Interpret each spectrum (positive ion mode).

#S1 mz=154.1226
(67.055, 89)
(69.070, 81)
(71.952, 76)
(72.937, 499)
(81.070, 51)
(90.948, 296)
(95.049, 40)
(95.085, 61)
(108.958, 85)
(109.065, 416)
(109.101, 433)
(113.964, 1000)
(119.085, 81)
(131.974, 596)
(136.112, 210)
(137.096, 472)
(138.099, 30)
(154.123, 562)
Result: The ion is C9H16NO+. Much of the strong signal is not assigned to this ion. RT 2.8 min.

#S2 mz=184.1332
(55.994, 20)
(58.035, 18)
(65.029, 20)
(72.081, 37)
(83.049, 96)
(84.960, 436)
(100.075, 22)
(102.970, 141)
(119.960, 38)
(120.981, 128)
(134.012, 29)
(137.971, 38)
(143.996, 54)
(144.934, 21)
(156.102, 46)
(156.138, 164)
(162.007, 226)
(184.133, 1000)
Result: Tentative composition C10H18NO2+. A better scan would help confirm this. RT 3.3 min.

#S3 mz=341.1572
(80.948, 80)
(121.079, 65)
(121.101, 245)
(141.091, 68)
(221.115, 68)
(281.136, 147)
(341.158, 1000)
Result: Tentative composition C15H26NaO7+. (p = 0.81). RT 3.8 min.
Assigned peaks: 341.158 C15H26NaO7+ (precursor); 281.136 C13H22NaO5+ (C2H4O2 lost); 221.115 C11H18NaO3+; 141.091 C8H13O2+; 121.101 C9H13+

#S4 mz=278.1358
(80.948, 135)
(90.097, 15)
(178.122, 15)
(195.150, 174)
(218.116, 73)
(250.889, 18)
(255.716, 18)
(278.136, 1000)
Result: Tentative composition C13H21NNaO4+. Another ion of the same compound would help confirm this. RT 4.4 min.

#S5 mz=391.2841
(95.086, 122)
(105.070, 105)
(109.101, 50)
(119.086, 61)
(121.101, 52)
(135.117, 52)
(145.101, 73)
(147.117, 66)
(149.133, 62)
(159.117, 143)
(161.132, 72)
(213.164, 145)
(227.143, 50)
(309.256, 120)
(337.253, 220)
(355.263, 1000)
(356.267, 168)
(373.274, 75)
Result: Ion C24H39O4+, likely [M+H]+ of C24H38O4; structure open. Class: Steroids and steroid derivatives. (p = 0.81). RT 4.9 min.
Possible structures for C24H38O4 [M+H]+ (probability): 3alpha,12beta-Dihydroxy-5beta-chol-9(11)-en-24-oic Acid, CC(CCC(=O)O)C1CCC2C3CCC4CC(O)CCC4(C)C3=CC(O)C12C, p=0.15; 3beta-Hydroxy-11-oxo-5beta-cholan-24-oic Acid, CC(CCC(=O)O)C1CCC2C3CCC4CC(O)CCC4(C)C3C(=O)CC12C, p=0.08; 3alpha,7beta-Dihydroxy-5beta-chol-22-en-24-oic Acid, CC(C=CC(=O)O)C1CCC2C3C(O)CC4CC(O)CCC4(C)C3CCC12C, p=0.06; 7beta-Hydroxy-12-oxo-5beta-cholan-24-oic Acid, CC(CCC(=O)O)C1CCC2C3C(O)CC4CCCCC4(C)C3CC(=O)C12C, p=0.05; 3beta,6beta-Dihydroxychol-4-en-24-oic Acid, CC(CCC(=O)O)C1CCC2C3CC(O)C4=CC(O)CCC4(C)C3CCC12C, p=0.04; other, p=0.62
Assigned peaks: 373.274 C24H37O3+ (H2O lost); 355.263 C24H35O2+ (2 H2O lost); 337.253 C24H33O+ (3 H2O lost); 309.256 C23H33+ (CH6O4 lost); 213.164 C16H21+; 161.132 C12H17+; 159.117 C12H15+; 149.133 C11H17+; 147.117 C11H15+; 145.101 C11H13+; 135.117 C10H15+; 121.101 C9H13+; 119.086 C9H11+; 109.101 C8H13+; 105.070 C8H9+; 95.086 C7H11+

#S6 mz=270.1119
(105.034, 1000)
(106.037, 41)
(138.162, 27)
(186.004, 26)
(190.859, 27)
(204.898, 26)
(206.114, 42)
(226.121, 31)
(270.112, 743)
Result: Tentative composition C16H16NO3+. (p = 0.88). RT 4.9 min.
Assigned peaks: 270.112 C16H16NO3+ (precursor); 105.034 C7H5O+

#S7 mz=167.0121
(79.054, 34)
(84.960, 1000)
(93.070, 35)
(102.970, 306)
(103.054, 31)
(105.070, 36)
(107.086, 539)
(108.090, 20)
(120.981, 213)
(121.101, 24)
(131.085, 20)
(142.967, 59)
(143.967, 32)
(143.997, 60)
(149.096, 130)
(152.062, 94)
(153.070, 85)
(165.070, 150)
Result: Reads as inorganic or metal-containing ion. A better scan would help confirm this. (p = 0.74). RT 4.9 min.

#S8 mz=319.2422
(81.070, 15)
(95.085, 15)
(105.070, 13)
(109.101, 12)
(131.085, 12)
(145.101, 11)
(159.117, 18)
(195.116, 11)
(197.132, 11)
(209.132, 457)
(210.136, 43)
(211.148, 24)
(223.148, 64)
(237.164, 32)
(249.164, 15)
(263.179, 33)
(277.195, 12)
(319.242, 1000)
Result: Tentative composition C24H31+. May be an in-source fragment. (p = 0.77). RT 5.0 min.
Assigned peaks: 319.242 C24H31+ (precursor); 263.179 C20H23+ (C4H8 lost); 237.164 C18H21+ (C6H10 lost); 223.148 C17H19+ (C7H12 lost); 211.148 C16H19+; 209.132 C16H17+

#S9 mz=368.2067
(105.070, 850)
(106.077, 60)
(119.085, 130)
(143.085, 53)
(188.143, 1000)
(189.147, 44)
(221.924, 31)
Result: Tentative composition C19H30NO6+. (p = 0.82). RT 5.2 min.
Assigned peaks: 188.143 C13H18N+; 143.085 C11H11+; 119.085 C9H11+; 105.070 C8H9+

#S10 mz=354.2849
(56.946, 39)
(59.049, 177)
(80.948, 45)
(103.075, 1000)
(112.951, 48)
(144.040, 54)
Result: Ion C17H40NO6+, likely [M+NH4]+ of C17H36O6; structure open. Class: Organooxygen compounds. (p = 0.82). RT 5.7 min.
Possible structures for C17H36O6 [M+NH4]+ (probability): CCCCCCOCCOCCOCCOCCOCCOC, p=0.15; other, p=0.85
Assigned peaks: 103.075 C5H11O2+; 59.049 C3H7O+

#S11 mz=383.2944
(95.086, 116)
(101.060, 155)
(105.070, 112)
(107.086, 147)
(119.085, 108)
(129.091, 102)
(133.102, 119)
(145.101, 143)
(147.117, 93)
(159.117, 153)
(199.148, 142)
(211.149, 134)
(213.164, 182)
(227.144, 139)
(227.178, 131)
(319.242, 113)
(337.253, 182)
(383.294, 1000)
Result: Ion C26H39O2+, likely [M+H-2H2O]+ of C26H42O4; structure open. Class: Steroids and steroid derivatives. (p = 0.87). RT 6.0 min.
Possible structures for C26H42O4 [M+H-2H2O]+ (probability): CCOC(=O)CCC(C)C1CCC2C3C(O)CC4=CC(O)CCC4(C)C3CCC12C (in silico), p=0.15; other, p=0.85
Assigned peaks: 383.294 C26H39O2+ (precursor); 337.253 C24H33O+ (C2H6O lost); 319.242 C24H31+ (C2H8O2 lost); 227.144 C16H19O+; 213.164 C16H21+; 211.149 C16H19+; 199.148 C15H19+; 159.117 C12H15+; 147.117 C11H15+; 145.101 C11H13+; 133.102 C10H13+; 129.091 C7H13O2+; 119.085 C9H11+; 107.086 C8H11+; 105.070 C8H9+; 101.060 C5H9O2+; 95.086 C7H11+

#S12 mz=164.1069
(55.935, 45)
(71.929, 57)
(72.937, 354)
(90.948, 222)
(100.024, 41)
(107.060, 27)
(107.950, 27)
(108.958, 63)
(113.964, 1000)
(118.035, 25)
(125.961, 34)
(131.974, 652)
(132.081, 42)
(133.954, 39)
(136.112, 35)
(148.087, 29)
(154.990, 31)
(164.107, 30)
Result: Tentative composition C10H14NO+. The call may need more than this one scan. Much of the strong signal is not assigned to this ion. RT 7.3 min.

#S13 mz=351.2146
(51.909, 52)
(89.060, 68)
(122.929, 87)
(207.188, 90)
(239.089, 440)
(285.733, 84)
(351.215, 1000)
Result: Tentative composition C18H32NaO5+. (p = 0.51). RT 7.3 min.
Assigned peaks: 351.215 C18H32NaO5+ (precursor); 239.089 C10H16NaO5+

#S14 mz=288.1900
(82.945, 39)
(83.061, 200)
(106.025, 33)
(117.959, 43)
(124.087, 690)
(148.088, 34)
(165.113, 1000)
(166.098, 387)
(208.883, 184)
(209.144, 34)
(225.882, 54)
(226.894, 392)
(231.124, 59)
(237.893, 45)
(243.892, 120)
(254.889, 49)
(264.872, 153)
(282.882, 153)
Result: Unassigned. RT 11.9 min.

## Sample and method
Acquired on: Q Exactive
Study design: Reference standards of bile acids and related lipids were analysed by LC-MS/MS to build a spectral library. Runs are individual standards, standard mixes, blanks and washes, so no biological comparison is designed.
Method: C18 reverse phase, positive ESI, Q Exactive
Material: cholic acid
Run type: standard
Data set: ONR Primary Bile acids
